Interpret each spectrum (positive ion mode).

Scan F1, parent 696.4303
strong (>30%): 133.0857 [C6H13O3+] 177.1119 [C8H17O4+]
medium (5-30%): 103.0371 [C4H7O3+] 132.0650 134.0882 164.0706 [C9H10NO2+] 175.0965 [C8H15O4+] 178.1146 212.1279 [C11H18NO3+] 221.1408 236.1270 [C13H18NO3+] 258.1337 [C12H20NO5+] 280.1143 [C14H18NO5+] 371.1558 679.4118 [C30H63O16+] 696.4363 [C30H66NO16+ precursor]
weak (<5%): 101.1049 120.0793 131.0691 154.0470 155.0690 183.1510 194.1185 197.1282 198.0895 235.1136 265.1663 274.1635 297.1255 346.1857 348.1734 406.1906 435.0693 435.7653 441.2925 680.4171
Which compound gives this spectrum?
Ion formula probably C30H66NO16+. Confidence 0.75. Eluted at 321 s.

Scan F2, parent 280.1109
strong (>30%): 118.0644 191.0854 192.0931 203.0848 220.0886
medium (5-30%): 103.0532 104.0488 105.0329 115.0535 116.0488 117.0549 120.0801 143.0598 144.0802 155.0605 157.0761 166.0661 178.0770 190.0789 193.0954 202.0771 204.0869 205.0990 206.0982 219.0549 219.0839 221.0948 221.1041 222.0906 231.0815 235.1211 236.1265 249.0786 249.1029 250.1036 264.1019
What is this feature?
Ion formula C12H19NNaO5+; adduct and structure open. This ion alone may not settle the call. Some main peaks are unassigned, so the spectrum may be mixed. Eluted at 323 s.

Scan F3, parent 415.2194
strong (>30%): 138.0546 [C7H8NO2+] 170.0967 [C12H12N+] 196.0753 [C13H10NO+] 297.1955 [C19H25N2O+] 327.2072 [C20H27N2O2+] 353.1858 [C21H25N2O3+] 371.1965 [C21H27N2O4+]
medium (5-30%): 100.1111 [C6H14N+] 120.0790 [C8H10N+] 122.0805 [C4H12NO3+] 127.1485 [C9H19+] 133.0842 139.0572 149.0225 [C8H5O3+] 158.1170 [C8H16NO2+] 177.1136 188.1771 194.0959 [C14H12N+] 197.0793 198.0912 [C13H12NO+] 204.1360 [C13H18NO+] 210.1162 213.1384 [C14H17N2+] 214.0857 [C13H12NO2+] 279.1870 281.0914 281.2006 [C19H25N2+] 298.1994 307.1797 [C20H23N2O+] 308.1828 325.1905 [C20H25N2O2+] 328.2091 354.1889 355.1937 372.1992 413.2059
Which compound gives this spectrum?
Ion formula probably C23H31N2O5+. Confidence 0.59. Eluted at 331 s.

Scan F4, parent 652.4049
strong (>30%): 133.0851 [C6H13O3+ from *CCOCCOCCO] 177.1127 [C8H17O4+ from *CCOCCOCCOCCO]
medium (5-30%): 103.0375 [C4H7O3+] 134.0873 175.0969 [C8H15O4+] 221.1406 265.1670 279.0799 325.0841 331.0807 378.2377 635.3842 [C28H59O15+] 636.3855 652.4111 [C28H62NO15+ precursor]
weak (<5%): 116.0710 117.0903 [C6H13O2+] 128.0722 129.1003 131.0732 132.0670 147.1142 169.1314 197.1319 204.1389 219.1217 258.1119 266.1693 309.1925 310.2098 332.0847 341.0229 372.1628 377.1685 380.1619 421.1657 503.3067
Best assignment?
[M+NH4]+ of C28H58O15, probably HO-PEG14-OH, OCCOCCOCCOCCOCCOCCOCCOCCOCCOCCOCCOCCOCCOCCO. Confidence 0.76. Eluted at 314 s.
Candidates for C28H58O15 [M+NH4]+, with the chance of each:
  0.76 HO-PEG14-OH, OCCOCCOCCOCCOCCOCCOCCOCCOCCOCCOCCOCCOCCOCCO
  0.24 other

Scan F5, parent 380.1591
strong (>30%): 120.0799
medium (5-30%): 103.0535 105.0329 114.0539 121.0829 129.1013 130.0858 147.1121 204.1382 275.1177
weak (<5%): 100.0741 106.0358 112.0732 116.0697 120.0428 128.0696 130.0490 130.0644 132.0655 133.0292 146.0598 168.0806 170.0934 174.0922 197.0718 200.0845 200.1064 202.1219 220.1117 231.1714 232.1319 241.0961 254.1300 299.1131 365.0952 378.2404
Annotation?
Ranked ion formulas (unconfirmed): C21H22N3O4+, score 0.33. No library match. Eluted at 311 s.

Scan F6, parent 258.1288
strong (>30%): 96.0431 [C5H6NO+] 148.1113 [C10H14N+] 152.1063 [C9H14NO+] 194.1174 [C11H16NO2+]
medium (5-30%): 95.0477 [C6H7O+] 110.0589 [C6H8NO+] 111.0429 [C6H7O2+] 112.0503 112.0744 [C6H10NO+] 113.0586 [C6H9O2+] 128.0697 [C6H10NO2+] 129.0540 [C6H9O3+] 130.0857 [C6H12NO2+] 134.0956 [C9H12N+] 153.1096 166.1227 [C10H16NO+] 195.1208 212.1279 [C11H18NO3+]
weak (<5%): 96.0798 101.0582 105.0328 108.0799 124.0746 124.1118 126.0906 130.0589 133.0875 136.0748 138.0547 [C7H8NO2+] 140.1064 149.1150 151.0981 168.1380 176.1071 [C11H14NO+] 184.1330 213.1312
Which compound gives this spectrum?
Likely formula C12H19NO5 ([M+H]+, ion C12H20NO5+). Confidence 0.73. Eluted at 322 s.

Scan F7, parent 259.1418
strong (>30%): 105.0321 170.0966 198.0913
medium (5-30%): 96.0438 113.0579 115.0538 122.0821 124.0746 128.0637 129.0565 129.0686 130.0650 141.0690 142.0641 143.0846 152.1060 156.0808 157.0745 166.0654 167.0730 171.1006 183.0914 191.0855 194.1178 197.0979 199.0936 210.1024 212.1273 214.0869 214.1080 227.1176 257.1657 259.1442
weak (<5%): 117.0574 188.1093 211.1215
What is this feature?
Ranked ion formulas (unconfirmed): C15H19N2O2+, score 0.67. The first would be C15H18N2O2 as [M+H]+. Assuming C15H19N2O2+: peaks explained: 227.1176 C14H15N2O+, 214.0869 C13H12NO2+, 211.1215 C14H15N2+, 198.0913 C13H12NO+, 194.1178 C11H16NO2+, 183.0914 C12H11N2+, 170.0966 C12H12N+, 166.0654 C12H8N+, 157.0745 C10H9N2+, 156.0808 C11H10N+, 152.1060 C9H14NO+, 143.0846 C11H11+, 142.0641 C10H8N+, 141.0690 C11H9+, 130.0650 C9H8N+, 129.0686 C10H9+, 124.0746 C7H10NO+, 115.0538 C9H7+, 113.0579 C6H9O2+, 105.0321 C7H5O+, 96.0438 C5H6NO+. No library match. Eluted at 315 s.

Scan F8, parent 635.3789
strong (>30%): 133.0850 [C6H13O3+]
medium (5-30%): 131.0704 [C6H11O3+] 134.0888 177.1126 [C8H17O4+] 221.1387 [C10H21O5+]
weak (<5%): 107.0677 113.0563 118.0313 120.0794 130.0642 132.0653 135.1018 147.0579 148.0602 169.1341 175.0961 [C8H15O4+] 178.1160 186.1264 222.1426 252.0998 265.1646 279.0775 292.0626 299.1118 303.0766 309.1929 311.1086 331.0822 357.1047 371.2269 397.2430 440.1245 469.2200 480.1341 591.3583 635.3834 [C28H59O15+ precursor]
Annotation?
Tentatively HO-PEG14-OH, OCCOCCOCCOCCOCCOCCOCCOCCOCCOCCOCCOCCOCCOCCO (C28H58O15, [M+H]+). Class: Organooxygen compounds. Confidence 0.57. Eluted at 313 s.
Candidates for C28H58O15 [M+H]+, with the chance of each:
  0.57 HO-PEG14-OH, OCCOCCOCCOCCOCCOCCOCCOCCOCCOCCOCCOCCOCCOCCO
  0.43 other

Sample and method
Source: Photorhabdus or Xenorhabdus
MS platform: impact
Preparation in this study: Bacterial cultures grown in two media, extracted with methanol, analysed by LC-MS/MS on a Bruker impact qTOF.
Method: Bruker impact qTOF LC-MS/MS
Material: bacterial culture extract
Extract: methanol
Data set: PhotoXeno Thai screen
MassIVE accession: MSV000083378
